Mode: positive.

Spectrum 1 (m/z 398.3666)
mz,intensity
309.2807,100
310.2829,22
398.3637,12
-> Tentatively CCCCCCCCC=CCCCCCCCC(=O)OCC[N+](C)(C)CCO or a related isomer (C24H48NO3, [M]+). Observed at 8.2 min.
Possible structures for C24H48NO3 [M]+ (probability): CCCCCCCCC=CCCCCCCCC(=O)OCC[N+](C)(C)CCO (58%) | none of these (42%)
Peak assignments: 309.2807 = C20H37O2+ (C4H11NO lost) | 398.3637 = C24H48NO3+ precursor

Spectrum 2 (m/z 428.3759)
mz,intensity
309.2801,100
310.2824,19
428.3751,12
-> Tentatively CCCCCCCCC=CCCCCCCCC(=O)OCC[N+](C)(CCO)CCO or a related isomer (C25H50NO4, [M]+). Observed at 8.1 min.
Possible structures for C25H50NO4 [M]+ (probability): CCCCCCCCC=CCCCCCCCC(=O)OCC[N+](C)(CCO)CCO (59%) | none of these (41%)
Peak assignments: 309.2801 = C20H37O2+ | 428.3751 = C25H50NO4+ precursor

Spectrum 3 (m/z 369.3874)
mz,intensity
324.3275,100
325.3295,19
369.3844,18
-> Likely Stearamidopropyl dimethylamine, CCCCCCCCCCCCCCCCCC(=O)NCCCN(C)C or a close isomer (C23H48N2O, [M+H]+). Observed at 8.4 min.
Possible structures for C23H48N2O [M+H]+ (probability): Stearamidopropyl dimethylamine, CCCCCCCCCCCCCCCCCC(=O)NCCCN(C)C (80%) | none of these (20%)
Peak assignments: 324.3275 = C21H42NO+ (C2H7N lost) | 369.3844 = C23H49N2O+ precursor

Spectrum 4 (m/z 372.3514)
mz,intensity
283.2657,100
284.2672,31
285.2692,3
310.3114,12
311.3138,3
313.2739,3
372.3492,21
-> C22H46NO3+; most likely C22H45NO3 as [M+H]+. No structure assigned. Observed at 8.0 min.
Possible structures for C22H46NO3 [M]+ (probability): 2-hexadecanoyloxyethyl-(2-hydroxyethyl)-dimethylazanium, CCCCCCCCCCCCCCCC(=O)OCC[N+](C)(C)CCO (11%) | none of these (89%)
Peak assignments: 283.2657 = C18H35O2+ (C4H11NO lost) | 310.3114 = C20H40NO+ (C2H6O2 lost) | 372.3492 = C22H46NO3+ precursor

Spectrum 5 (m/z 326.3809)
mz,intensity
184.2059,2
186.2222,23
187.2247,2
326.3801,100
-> Likely Didecyl-dimethylammonium, CCCCCCCCCC[N+](C)(C)CCCCCCCCCC or a close isomer (C22H48N, [M]+). This scan alone may not settle the call. Observed at 8.5 min.
Possible structures for C22H48N [M]+ (probability): Didecyl-dimethylammonium, CCCCCCCCCC[N+](C)(C)CCCCCCCCCC (40%) | dodecyl-dimethyl-octylazanium, CCCCCCCCCCCC[N+](C)(C)CCCCCCCC (4%) | none of these (56%)
Peak assignments: 184.2059 = C12H26N+ | 186.2222 = C12H28N+ | 326.3801 = C22H48N+ precursor

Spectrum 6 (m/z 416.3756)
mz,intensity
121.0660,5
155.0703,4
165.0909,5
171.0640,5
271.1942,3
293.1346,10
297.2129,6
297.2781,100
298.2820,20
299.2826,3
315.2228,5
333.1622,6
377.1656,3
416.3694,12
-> Ion formula probably C24H50NO4+. Observed at 8.2 min.
Possible structures for C24H50NO4 [M]+ (probability): CCCCCCCCCCCCCCCCC(=O)OCC[N+](C)(CCO)CCO (in silico) (11%) | none of these (89%)
Peak assignments: 121.0660 = C8H9O+ | 165.0909 = C10H13O2+ | 297.2781 = C19H37O2+ | 416.3694 = C24H50NO4+ precursor

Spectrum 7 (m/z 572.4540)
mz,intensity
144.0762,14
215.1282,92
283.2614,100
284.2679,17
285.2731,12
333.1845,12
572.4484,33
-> Ion formula probably C32H62NO7+. Observed at 8.5 min.
Possible structures for C32H62NO7 [M]+ (probability): CCCCCCCCCCCCCCCC(=O)OCC[N+](C)(CCO)CCOC(=O)CCCCCCCC(=O)O (in silico) (14%) | none of these (86%)
Peak assignments: 215.1282 = C11H19O4+ | 283.2614 = C18H35O2+ | 572.4484 = C32H62NO7+ precursor

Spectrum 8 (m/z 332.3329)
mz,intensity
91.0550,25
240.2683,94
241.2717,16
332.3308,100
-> Tentatively dodecyl-[(4-ethylphenyl)methyl]-dimethylazanium, CCCCCCCCCCCC[N+](C)(C)Cc1ccc(CC)cc1 or a related isomer (C23H42N, [M]+). This scan alone may not settle the call. Observed at 8.1 min.
Possible structures for C23H42N [M]+ (probability): dodecyl-[(4-ethylphenyl)methyl]-dimethylazanium, CCCCCCCCCCCC[N+](C)(C)Cc1ccc(CC)cc1 (54%) | none of these (46%)
Peak assignments: 91.0550 = C7H7+ | 240.2683 = C16H34N+ (C7H8 lost) | 332.3308 = C23H42N+ precursor

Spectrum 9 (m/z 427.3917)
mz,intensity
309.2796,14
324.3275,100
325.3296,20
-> Tentatively carboxymethyl-dimethyl-[3-(octadecanoylamino)propyl]azanium, CCCCCCCCCCCCCCCCCC(=O)NCCC[N+](C)(C)CC(=O)[O-] or a related isomer (C25H50N2O3, [M+H]+). Observed at 8.3 min.
Possible structures for C25H50N2O3 [M+H]+ (probability): carboxymethyl-dimethyl-[3-(octadecanoylamino)propyl]azanium, CCCCCCCCCCCCCCCCCC(=O)NCCC[N+](C)(C)CC(=O)[O-] (69%) | CC(C)CCCCCCCCCCCCCCC(=O)NCCC[N+](C)(C)CC(=O)[O-] (6%) | none of these (25%)
Peak assignments: 309.2796 = C20H37O2+ | 324.3275 = C21H42NO+

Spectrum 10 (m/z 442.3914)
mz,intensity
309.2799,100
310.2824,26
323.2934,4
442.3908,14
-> Candidate ion formulas, none certain: C26H52NO4+ (69% of fragment height). Observed at 8.5 min.

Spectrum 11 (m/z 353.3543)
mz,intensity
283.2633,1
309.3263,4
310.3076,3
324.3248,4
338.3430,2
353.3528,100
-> Ion formula probably C22H45N2O+. Observed at 8.3 min.
Possible structures for C22H44N2O [M+H]+ (probability): 2-(2-heptadecyl-4,5-dihydroimidazol-1-yl)ethanol, CCCCCCCCCCCCCCCCCC1=NCCN1CCO (17%) | none of these (83%)
Peak assignments: 309.3263 = C20H41N2+ (C2H4O lost) | 310.3076 = C20H40NO+ (C2H5N lost) | 324.3248 = C21H42NO+ (CH3N lost) | 353.3528 = C22H45N2O+ precursor

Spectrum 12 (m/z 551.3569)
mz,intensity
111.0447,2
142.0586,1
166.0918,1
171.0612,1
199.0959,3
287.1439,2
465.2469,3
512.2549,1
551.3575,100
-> Ion formula probably C31H51O8+. Observed at 8.1 min.
Peak assignments: 111.0447 = C6H7O2+ | 199.0959 = C10H15O4+ | 287.1439 = C21H19O+ | 465.2469 = C25H37O8+ (C6H14 lost) | 551.3575 = C31H51O8+ precursor

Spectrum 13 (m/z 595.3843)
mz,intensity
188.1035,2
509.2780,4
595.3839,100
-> Ion formula probably C33H55O9+. This scan alone may not settle the call. Observed at 8.1 min.
Possible structures for C33H54O9 [M+H]+ (probability): CC(C)CCC(O)C(C)C1C(OC2OC(CO)C(O)C(O)C2O)CC2C3CC=C4CC(O)CCC4(C)C3CC(=O)C21C (16%) | none of these (84%)
Peak assignments: 509.2780 = C27H41O9+ (C6H14 lost) | 595.3839 = C33H55O9+ precursor

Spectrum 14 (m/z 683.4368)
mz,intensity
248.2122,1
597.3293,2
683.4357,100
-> [M+H]+ of C37H62O11; best candidate, uncertain: Dereplicator Identification - 26-deoxylaidlomycin, CCC(=O)OC(C(C)C(=O)O)C(C)C1OC2(CCC(C)(C3CCC(C)(C4OC(C5OC(C)(O)C(C)CC5C)CC4C)O3)O2)CC(O)C1C. This scan alone may not settle the call. Observed at 8.1 min.
Possible structures for C37H62O11 [M+H]+ (probability): Dereplicator Identification - 26-deoxylaidlomycin, CCC(=O)OC(C(C)C(=O)O)C(C)C1OC2(CCC(C)(C3CCC(C)(C4OC(C5OC(C)(O)C(C)CC5C)CC4C)O3)O2)CC(O)C1C (60%) | CCC(=O)OC(C(C)C(=O)O)C(C)C1OC2(CCC1C)CCC(C)(C1CCC(C)(C3OC(C4OC(O)(CO)C(C)CC4C)CC3C)O1)O2 (in silico) (3%) | none of these (37%)
Peak assignments: 597.3293 = C31H49O11+ (C6H14 lost) | 683.4357 = C37H63O11+ precursor

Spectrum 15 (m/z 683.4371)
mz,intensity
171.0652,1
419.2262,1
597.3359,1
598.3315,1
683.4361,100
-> Ion formula probably C37H63O11+. This scan alone may not settle the call. Observed at 8.1 min.
Peak assignments: 171.0652 = C8H11O4+ | 419.2262 = C20H35O9+ | 683.4361 = C37H63O11+ precursor

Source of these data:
Species named by the depositors: Homo sapiens
Mass spectrometer: maXis
Preparation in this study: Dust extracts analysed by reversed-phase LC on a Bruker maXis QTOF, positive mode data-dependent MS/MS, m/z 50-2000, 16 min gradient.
Health: no asthma
Material: child mattress dust
Data set: Mattress Dust
